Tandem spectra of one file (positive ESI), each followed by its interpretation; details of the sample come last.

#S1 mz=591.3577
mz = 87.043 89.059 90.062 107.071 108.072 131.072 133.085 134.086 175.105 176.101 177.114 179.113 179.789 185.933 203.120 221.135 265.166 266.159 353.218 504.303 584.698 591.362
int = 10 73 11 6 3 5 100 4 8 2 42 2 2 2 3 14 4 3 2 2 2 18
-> [M+H]+ of C26H54O14, probably HO-PEG13-OH, OCCOCCOCCOCCOCCOCCOCCOCCOCCOCCOCCOCCOCCO. Likely class: Organooxygen compounds. This scan alone may not settle the call. Confidence 0.87. RT 1.2 min.
Annotated peaks: 591.362 C26H55O14+ (precursor) | 133.085 C6H13O3+ (*CCOCCOCCO) | 107.071 C4H11O3+ (*OCCOCCO) | 89.059 C4H9O2+ (*CCOCCO)
Candidates for C26H54O14 [M+H]+, with the chance of each: 87% HO-PEG13-OH, OCCOCCOCCOCCOCCOCCOCCOCCOCCOCCOCCOCCOCCO | 13% something else

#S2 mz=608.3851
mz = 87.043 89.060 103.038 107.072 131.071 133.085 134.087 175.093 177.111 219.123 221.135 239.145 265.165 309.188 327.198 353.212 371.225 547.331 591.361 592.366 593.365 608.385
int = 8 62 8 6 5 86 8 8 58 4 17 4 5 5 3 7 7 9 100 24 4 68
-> Ion formula probably C26H58NO14+. Another ion of the same compound would help confirm this. Confidence 0.78. RT 1.3 min.
Annotated peaks: 608.385 C26H58NO14+ (precursor) | 547.331 C24H51O13+ | 219.123 C10H19O5+ | 177.111 C8H17O4+ | 133.085 C6H13O3+ | 103.038 C4H7O3+ | 89.060 C4H9O2+ | 87.043 C4H7O2+

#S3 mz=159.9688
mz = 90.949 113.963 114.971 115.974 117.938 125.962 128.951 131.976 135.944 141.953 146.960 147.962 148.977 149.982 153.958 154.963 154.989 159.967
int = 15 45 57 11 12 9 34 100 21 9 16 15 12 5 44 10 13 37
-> Reads as inorganic or metal-containing ion. Confidence 0.80. RT 1.4 min.

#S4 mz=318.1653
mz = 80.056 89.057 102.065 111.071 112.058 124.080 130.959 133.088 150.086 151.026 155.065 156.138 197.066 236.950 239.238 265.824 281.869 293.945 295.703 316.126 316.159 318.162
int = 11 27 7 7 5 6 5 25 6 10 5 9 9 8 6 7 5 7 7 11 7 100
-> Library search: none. No confident formula. Fragments with one fitting formula: 156.138 C9H18NO+. RT 1.4 min.

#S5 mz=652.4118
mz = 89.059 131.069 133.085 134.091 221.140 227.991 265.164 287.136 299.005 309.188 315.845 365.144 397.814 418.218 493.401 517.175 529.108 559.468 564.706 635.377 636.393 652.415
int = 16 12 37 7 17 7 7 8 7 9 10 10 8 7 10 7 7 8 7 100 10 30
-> Ion formula C28H62NO15+; adduct and structure open. This scan alone may not settle the call. RT 1.5 min.

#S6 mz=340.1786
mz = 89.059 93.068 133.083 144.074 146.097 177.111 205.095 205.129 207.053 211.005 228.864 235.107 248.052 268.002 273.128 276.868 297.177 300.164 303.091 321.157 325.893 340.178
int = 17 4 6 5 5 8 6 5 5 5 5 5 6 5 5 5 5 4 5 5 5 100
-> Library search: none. No confident formula. Fragments with one fitting formula: 89.059 C4H9O2+. Often a marker: 89.059 (polyethylene glycol unit); isomers are possible. RT 1.5 min.

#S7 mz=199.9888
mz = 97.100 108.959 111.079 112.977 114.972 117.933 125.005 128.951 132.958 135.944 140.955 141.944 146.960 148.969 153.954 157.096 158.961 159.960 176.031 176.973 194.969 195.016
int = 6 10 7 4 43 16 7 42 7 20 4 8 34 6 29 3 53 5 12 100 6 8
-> Reads as inorganic or metal-containing ion. Confidence 0.80. RT 1.5 min.

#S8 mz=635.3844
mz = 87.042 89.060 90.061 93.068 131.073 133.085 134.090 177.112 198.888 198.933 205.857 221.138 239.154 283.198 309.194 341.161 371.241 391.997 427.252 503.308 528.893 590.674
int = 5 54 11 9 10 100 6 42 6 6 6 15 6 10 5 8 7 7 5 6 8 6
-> [M+H]+ of C28H58O15, probably HO-PEG14-OH, OCCOCCOCCOCCOCCOCCOCCOCCOCCOCCOCCOCCOCCOCCO. Likely class: Organooxygen compounds. This scan alone may not settle the call. Confidence 0.78. RT 1.5 min.
Annotated peaks: 427.252 C19H39O10+ (*COCCOCCOCCOCCOCCOCCOCCOCCOCCO) | 221.138 C10H21O5+ (*CCOCCOCCOCCOCCO) | 177.112 C8H17O4+ (*CCOCCOCCOCCO) | 133.085 C6H13O3+ (*CCOCCOCCO) | 89.060 C4H9O2+ (*CCOCCO)
Candidates for C28H58O15 [M+H]+, with the chance of each: 78% HO-PEG14-OH, OCCOCCOCCOCCOCCOCCOCCOCCOCCOCCOCCOCCOCCOCCO | 22% something else

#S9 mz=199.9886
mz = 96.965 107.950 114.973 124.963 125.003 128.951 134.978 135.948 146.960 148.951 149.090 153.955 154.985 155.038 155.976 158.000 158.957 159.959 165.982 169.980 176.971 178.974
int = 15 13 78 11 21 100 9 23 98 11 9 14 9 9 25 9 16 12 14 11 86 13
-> Reads as inorganic or metal-containing ion. Confidence 0.80. RT 1.6 min.

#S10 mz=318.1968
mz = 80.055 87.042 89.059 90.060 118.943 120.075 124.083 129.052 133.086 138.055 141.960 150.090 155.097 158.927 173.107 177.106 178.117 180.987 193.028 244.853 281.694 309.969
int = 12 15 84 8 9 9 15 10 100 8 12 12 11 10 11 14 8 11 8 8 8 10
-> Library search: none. No confident formula. Fragments with one fitting formula: 173.107 C11H13N2+, 89.059 C4H9O2+. Often a marker: 89.059 (polyethylene glycol unit); isomers are possible. RT 1.6 min.

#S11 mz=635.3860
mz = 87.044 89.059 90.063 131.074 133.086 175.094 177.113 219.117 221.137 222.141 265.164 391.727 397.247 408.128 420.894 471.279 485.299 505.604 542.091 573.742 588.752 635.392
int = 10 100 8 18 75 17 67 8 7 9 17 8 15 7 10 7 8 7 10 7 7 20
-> [M+H]+ of C28H58O15, probably HO-PEG14-OH, OCCOCCOCCOCCOCCOCCOCCOCCOCCOCCOCCOCCOCCOCCO. Likely class: Organooxygen compounds. This scan alone may not settle the call. Confidence 0.77. RT 1.6 min.
Annotated peaks: 471.279 C21H43O11+ (*COCCOCCOCCOCCOCCOCCOCCOCCOCCOCCO) | 265.164 C12H25O6+ (*CCOCCOCCOCCOCCOCCO) | 219.117 C17H15+ | 133.086 C6H13O3+ (*CCOCCOCCO) | 89.059 C4H9O2+ (*CCOCCO) | 87.044 C4H7O2+
Candidates for C28H58O15 [M+H]+, with the chance of each: 77% HO-PEG14-OH, OCCOCCOCCOCCOCCOCCOCCOCCOCCOCCOCCOCCOCCOCCO | 23% something else

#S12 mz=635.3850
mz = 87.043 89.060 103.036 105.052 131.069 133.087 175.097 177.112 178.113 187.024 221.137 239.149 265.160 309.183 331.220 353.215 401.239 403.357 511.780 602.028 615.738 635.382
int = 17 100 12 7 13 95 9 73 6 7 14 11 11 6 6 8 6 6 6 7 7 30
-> [M+H]+ of C28H58O15; best candidate, uncertain: HO-PEG14-OH, OCCOCCOCCOCCOCCOCCOCCOCCOCCOCCOCCOCCOCCOCCO. Likely class: Organooxygen compounds. Confidence 0.64. RT 1.6 min.
Annotated peaks: 635.382 C28H59O15+ (precursor) | 403.357 C27H47O2+ | 353.215 C16H33O8+ | 309.183 C21H25O2+ | 239.149 C10H23O6+ | 187.024 C7H7O6+ | 177.112 C8H17O4+ | 175.097 C8H15O4+ | 131.069 C6H11O3+ | 89.060 C4H9O2+ | 87.043 C4H7O2+
Candidates for C28H58O15 [M+H]+, with the chance of each: 64% HO-PEG14-OH, OCCOCCOCCOCCOCCOCCOCCOCCOCCOCCOCCOCCOCCOCCO | 36% something else

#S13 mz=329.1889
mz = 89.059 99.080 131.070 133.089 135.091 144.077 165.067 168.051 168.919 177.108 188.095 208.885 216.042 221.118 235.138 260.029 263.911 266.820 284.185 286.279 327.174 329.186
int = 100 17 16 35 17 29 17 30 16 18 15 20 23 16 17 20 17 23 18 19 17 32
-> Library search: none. No confident formula. Fragments with one fitting formula: 135.091 C8H11N2+, 131.070 C6H11O3+, 89.059 C4H9O2+. Often a marker: 89.059 (polyethylene glycol unit); isomers are possible. RT 1.6 min.

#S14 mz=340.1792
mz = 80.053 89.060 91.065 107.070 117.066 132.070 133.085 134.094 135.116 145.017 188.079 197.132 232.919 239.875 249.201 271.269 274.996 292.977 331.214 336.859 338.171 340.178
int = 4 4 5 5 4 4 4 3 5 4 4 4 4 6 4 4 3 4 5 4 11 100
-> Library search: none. No confident formula. Fragments with one fitting formula: 107.070 C4H11O3+, 89.060 C4H9O2+. Often a marker: 89.060 (polyethylene glycol unit); isomers are possible. RT 1.6 min.

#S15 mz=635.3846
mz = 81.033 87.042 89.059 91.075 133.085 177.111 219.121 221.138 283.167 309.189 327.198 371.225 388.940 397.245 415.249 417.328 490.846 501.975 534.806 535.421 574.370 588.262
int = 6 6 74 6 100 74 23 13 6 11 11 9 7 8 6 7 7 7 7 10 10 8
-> [M+H]+ of C28H58O15; best candidate, uncertain: HO-PEG14-OH, OCCOCCOCCOCCOCCOCCOCCOCCOCCOCCOCCOCCOCCOCCO. Likely class: Organooxygen compounds. Confidence 0.63. RT 1.6 min.
Annotated peaks: 309.189 C14H29O7+ | 221.138 C10H21O5+ | 219.121 C10H19O5+ | 177.111 C8H17O4+ | 133.085 C6H13O3+ | 91.075 C4H11O2+ | 89.059 C4H9O2+ | 81.033 C5H5O+
Candidates for C28H58O15 [M+H]+, with the chance of each: 63% HO-PEG14-OH, OCCOCCOCCOCCOCCOCCOCCOCCOCCOCCOCCOCCOCCOCCO | 37% something else

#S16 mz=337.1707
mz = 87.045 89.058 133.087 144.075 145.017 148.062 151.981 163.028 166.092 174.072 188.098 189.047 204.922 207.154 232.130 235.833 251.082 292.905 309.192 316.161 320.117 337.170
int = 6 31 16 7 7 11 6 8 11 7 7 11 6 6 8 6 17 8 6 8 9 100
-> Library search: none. No confident formula. RT 1.6 min.

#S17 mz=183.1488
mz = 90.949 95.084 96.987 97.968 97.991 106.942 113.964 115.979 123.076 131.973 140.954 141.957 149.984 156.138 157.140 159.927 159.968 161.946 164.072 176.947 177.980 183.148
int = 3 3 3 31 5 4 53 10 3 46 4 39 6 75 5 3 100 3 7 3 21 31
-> Likely formula C10H18N2O ([M+H]+, ion C10H19N2O+). Some main peaks are unassigned, so the spectrum may be mixed. RT 1.7 min.

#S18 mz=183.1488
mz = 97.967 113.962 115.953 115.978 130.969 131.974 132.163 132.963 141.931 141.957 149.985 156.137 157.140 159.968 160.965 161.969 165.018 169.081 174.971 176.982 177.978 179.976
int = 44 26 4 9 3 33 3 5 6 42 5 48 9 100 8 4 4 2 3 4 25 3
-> Ion formula probably C10H19N2O+. The call may need more than this one scan. Some main peaks are unassigned, so the spectrum may be mixed. RT 1.7 min.

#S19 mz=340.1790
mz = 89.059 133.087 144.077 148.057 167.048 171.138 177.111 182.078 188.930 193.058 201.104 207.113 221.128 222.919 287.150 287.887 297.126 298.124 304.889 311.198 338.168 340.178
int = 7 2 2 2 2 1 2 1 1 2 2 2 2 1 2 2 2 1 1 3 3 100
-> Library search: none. No confident formula. Fragments with one fitting formula: 171.138 C10H19O2+, 89.059 C4H9O2+. Often a marker: 89.059 (polyethylene glycol unit); isomers are possible. RT 1.8 min.

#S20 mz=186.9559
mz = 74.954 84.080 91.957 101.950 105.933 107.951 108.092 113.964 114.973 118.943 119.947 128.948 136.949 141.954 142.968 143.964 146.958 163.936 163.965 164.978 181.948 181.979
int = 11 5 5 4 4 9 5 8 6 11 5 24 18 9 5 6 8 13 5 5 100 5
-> Reads as inorganic or metal-containing ion. Confidence 0.80. RT 1.8 min.

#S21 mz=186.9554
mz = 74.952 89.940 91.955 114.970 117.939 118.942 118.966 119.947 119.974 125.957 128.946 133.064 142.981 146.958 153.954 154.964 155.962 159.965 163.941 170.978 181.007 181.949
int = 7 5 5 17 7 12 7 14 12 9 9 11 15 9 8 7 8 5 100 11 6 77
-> Reads as inorganic or metal-containing ion. Confidence 0.80. RT 1.8 min.

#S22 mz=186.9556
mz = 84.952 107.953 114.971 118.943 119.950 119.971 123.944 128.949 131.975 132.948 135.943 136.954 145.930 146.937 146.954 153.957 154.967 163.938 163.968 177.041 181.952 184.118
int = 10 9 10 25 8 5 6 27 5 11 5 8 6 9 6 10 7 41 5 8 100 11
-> Reads as inorganic or metal-containing ion. Confidence 0.65. RT 1.8 min.

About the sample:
Source: Homo sapiens
Acquired on: maXis
Preparation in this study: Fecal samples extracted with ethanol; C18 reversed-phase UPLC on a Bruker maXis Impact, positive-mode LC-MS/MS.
Study design: Fecal samples from American Gut Project participants, a subset chosen for high or low plant consumption.
Method: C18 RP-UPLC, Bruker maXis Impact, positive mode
Material: feces
Extract: ethanol
Study: AGP high/low plant consumption subset
Keywords: fecal, human
MassIVE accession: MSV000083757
